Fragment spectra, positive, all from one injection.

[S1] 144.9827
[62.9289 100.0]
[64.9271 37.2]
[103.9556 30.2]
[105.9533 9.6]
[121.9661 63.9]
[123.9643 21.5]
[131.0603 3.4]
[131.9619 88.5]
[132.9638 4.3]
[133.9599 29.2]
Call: Reads as inorganic or metal-containing ion. Retention time: 1499 s.

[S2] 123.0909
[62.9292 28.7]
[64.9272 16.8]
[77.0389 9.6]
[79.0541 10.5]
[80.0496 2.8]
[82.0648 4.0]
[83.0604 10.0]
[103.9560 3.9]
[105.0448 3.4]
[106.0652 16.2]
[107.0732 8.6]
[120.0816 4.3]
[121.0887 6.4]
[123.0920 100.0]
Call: Ion C7H11N2+, likely [M+H]+ of C7H10N2; structure open. Retention time: 1492 s.

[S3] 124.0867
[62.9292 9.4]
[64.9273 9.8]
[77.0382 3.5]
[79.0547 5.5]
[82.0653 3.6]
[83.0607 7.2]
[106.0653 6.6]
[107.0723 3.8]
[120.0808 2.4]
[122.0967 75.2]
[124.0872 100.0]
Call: Ion formula probably C6H10N3+. This spectrum alone may not be enough to confirm it. Retention time: 1415 s.

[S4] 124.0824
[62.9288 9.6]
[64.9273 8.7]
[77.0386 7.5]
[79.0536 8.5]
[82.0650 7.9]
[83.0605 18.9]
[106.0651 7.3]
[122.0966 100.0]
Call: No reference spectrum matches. No formula scored well. Retention time: 1308 s.

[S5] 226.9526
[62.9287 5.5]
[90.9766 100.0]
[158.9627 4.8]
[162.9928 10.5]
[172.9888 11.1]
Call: Reads as inorganic or metal-containing ion. Retention time: 1404 s.

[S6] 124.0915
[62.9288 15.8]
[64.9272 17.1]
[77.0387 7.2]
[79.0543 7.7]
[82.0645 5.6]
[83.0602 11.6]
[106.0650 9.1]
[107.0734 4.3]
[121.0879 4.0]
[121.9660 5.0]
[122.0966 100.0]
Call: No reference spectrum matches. No formula scored well. Retention time: 1378 s.

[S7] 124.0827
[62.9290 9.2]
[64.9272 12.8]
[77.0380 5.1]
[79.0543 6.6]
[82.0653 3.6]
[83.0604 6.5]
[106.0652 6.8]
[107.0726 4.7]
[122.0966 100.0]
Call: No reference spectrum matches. No formula scored well. Retention time: 1445 s.

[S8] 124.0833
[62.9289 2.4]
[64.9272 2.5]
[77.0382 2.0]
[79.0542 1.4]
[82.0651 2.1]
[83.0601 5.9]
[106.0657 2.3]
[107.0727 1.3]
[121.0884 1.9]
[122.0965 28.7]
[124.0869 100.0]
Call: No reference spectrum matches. No formula scored well. Retention time: 1330 s.

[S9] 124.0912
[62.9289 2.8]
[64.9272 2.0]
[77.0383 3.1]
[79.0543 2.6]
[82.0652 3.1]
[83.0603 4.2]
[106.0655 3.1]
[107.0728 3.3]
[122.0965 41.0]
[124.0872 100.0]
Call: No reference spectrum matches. No formula scored well. Retention time: 1286 s.

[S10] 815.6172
[81.0706 2.9] (C6H9+)
[91.0546 2.0] (C7H7+)
[515.4077 2.0]
[537.3939 2.3]
[538.3925 3.2]
[567.4382 3.0] (C35H60NaO4+)
[587.4081 4.1] (C37H56NaO4+)
[815.6162 100.0] (C51H84NaO6+ precursor)
Call: Ion C51H84NaO6+, likely [M+Na]+ of C51H84O6; structure open. Retention time: 1418 s.

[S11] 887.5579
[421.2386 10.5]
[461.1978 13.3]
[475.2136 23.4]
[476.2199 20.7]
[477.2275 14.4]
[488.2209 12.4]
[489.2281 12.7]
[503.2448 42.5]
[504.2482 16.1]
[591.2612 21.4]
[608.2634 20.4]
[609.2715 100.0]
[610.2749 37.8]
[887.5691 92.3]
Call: Ion formula probably C55H73N4O6+. What was isolated is the M+2 isotope of that ion. Retention time: 1439 s.

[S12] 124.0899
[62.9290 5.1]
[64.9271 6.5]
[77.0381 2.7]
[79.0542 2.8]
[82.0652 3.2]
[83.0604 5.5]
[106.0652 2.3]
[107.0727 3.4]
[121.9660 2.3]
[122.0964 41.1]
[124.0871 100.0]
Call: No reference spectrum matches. No formula scored well. Fragments with one fitting formula: 79.0542 C6H7+. Retention time: 1334 s.

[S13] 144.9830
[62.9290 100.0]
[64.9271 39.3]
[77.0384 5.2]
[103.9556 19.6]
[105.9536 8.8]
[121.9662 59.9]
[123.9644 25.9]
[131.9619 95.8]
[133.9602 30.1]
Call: Reads as inorganic or metal-containing ion. Retention time: 1347 s.

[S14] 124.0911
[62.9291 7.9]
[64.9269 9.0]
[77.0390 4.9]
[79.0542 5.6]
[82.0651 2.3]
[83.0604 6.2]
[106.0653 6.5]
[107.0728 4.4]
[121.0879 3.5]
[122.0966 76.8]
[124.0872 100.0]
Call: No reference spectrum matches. No formula scored well. Retention time: 1496 s.

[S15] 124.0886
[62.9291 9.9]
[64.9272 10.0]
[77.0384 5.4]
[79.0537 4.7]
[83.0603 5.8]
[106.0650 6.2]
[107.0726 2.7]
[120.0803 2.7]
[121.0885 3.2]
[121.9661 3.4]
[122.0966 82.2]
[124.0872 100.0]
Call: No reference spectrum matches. No formula scored well. Fragments with one fitting formula: 83.0603 C4H7N2+, 79.0537 C6H7+, 77.0384 C6H5+. Retention time: 1423 s.

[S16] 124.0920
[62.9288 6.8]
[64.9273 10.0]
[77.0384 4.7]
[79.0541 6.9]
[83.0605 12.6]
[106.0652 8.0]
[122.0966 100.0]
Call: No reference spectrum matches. No formula scored well. Retention time: 1329 s.

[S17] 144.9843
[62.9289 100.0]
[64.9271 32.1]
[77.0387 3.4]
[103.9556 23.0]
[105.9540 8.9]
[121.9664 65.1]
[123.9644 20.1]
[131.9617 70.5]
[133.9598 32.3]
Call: Reads as inorganic or metal-containing ion. Retention time: 1406 s.

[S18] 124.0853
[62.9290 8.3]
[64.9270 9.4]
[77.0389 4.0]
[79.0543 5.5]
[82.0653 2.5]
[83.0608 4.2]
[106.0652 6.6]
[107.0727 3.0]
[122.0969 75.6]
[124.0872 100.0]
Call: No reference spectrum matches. No formula scored well. Fragments with one fitting formula: 83.0608 C4H7N2+, 79.0543 C6H7+, 77.0389 C6H5+. Retention time: 1426 s.

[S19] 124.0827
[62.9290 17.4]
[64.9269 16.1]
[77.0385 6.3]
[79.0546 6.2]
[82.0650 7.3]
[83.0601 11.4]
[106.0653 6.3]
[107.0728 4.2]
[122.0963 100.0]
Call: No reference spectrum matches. No formula scored well. Retention time: 1365 s.

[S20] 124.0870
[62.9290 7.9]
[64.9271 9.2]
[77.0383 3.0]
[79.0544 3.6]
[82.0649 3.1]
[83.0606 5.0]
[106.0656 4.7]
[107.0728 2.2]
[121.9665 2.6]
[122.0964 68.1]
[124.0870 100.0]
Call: Ion formula probably C6H10N3+. Retention time: 1499 s.

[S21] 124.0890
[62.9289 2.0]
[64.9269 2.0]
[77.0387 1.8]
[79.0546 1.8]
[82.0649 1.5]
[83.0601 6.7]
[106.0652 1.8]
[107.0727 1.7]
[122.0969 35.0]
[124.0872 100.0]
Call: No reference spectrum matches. No formula scored well. Fragments with one fitting formula: 79.0546 C6H7+, 77.0387 C6H5+. Retention time: 1296 s.

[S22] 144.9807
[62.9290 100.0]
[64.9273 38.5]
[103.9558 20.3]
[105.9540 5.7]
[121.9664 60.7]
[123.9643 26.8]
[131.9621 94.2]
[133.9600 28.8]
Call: Reads as inorganic or metal-containing ion. Retention time: 1412 s.

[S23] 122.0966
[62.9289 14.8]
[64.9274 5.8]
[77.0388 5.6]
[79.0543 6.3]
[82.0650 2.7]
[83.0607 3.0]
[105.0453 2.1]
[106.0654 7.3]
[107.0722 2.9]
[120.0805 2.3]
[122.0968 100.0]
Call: Ion C8H12N+, likely [M+H]+ of C8H11N; structure open. Retention time: 1418 s.

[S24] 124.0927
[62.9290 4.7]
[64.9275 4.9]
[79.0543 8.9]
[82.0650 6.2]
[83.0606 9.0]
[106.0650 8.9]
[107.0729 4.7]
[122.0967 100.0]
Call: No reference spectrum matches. No formula scored well. Retention time: 1295 s.

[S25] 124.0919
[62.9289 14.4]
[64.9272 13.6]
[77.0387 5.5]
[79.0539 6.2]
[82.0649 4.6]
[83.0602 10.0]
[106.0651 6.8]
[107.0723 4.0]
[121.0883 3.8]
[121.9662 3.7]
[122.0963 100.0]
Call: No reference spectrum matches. No formula scored well. Retention time: 1406 s.

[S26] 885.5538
[431.2242 9.3]
[433.2355 6.2] (C23H33N2O6+)
[459.2141 5.7] (C27H29N3O4+•)
[460.2245 8.7] (C27H30N3O4+)
[475.2122 28.1]
[476.2180 11.1]
[487.2112 18.4]
[488.2169 6.8]
[501.2293 9.4]
[502.2331 7.4] (C29H32N3O5+)
[547.2316 10.8]
[607.2551 9.6] (C35H35N4O6+)
[609.2725 5.5] (C35H37N4O6+)
[885.5521 100.0] (C55H73N4O6+ precursor)
Call: Ion formula probably C55H73N4O6+. Likely class: Tetrapyrroles and derivatives. Retention time: 1342 s.
Ranked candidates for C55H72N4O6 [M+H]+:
- Pheophytin-b, C=Cc1c(C)c2cc3nc(c4c5[nH]c(cc6nc(cc1[nH]2)C(C=O)=C6CC)c(C)c5C(=O)C4C(=O)OC)C(CCC(=O)OCC=C(C)CCCC(C)CCCC(C)CCCC(C)C)C3C (0.27)
- CC=C1c2cc3[nH]c4c(c3C)C(=O)C(C(=O)OC)=c4c3nc(cc4[nH]c(cc(n2)C1C)c(=C(C)O)c4C)C(C)C3CCC(=O)OCC=C(C)CCCC(C)CCCC(C)CCC=C(C)C (0.12)
- C=CC1=C(C)C2=NC1=CC1=NC(=CC3=NC4=C(C5=NC(=C2)C(C)C5CCC(=O)OCC=C(C)CCCC(C)CCCC(C)CCCC(C)C)C(O)(C(=O)OC)C(=O)C4=C3C)C(CC)=C1C (0.09)
- C=Cc1c(C=O)c2cc3nc(c4c5[nH]c(cc6nc(cc1[nH]2)C(C)=C6CC)c(C)c5C(=O)C4C(=O)OC)C(CCC(=O)OCC=C(C)CCCC(C)CCCC(C)CCCC(C)C)C3C (0.04)
- not listed (0.48)

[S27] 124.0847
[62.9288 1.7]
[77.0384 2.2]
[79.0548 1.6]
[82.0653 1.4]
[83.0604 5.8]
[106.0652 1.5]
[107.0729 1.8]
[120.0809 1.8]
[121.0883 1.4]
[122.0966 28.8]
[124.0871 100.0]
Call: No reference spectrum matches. No formula scored well. Retention time: 1288 s.

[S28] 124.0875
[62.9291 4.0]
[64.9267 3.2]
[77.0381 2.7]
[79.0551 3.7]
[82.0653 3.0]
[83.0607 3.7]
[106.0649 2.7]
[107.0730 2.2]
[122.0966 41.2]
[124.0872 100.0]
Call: Ion formula probably C6H10N3+. Retention time: 1327 s.

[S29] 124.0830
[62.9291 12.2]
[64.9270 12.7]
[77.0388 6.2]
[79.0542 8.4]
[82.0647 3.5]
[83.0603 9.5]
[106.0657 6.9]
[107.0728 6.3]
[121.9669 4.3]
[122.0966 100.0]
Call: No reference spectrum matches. No formula scored well. Retention time: 1419 s.

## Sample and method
Source: Pseudo-nitzschia multistriata
Mass spectrometer: Bruker Daltonics maXis series
Medium: artificial sea water
Material: cell pellet endo-metabolites
Dataset: MetaboLights MTBLS1714 - GNPS A metabolomics exploration of the sexual phase in the marine diatom Pseudo-nitzschia multistriata
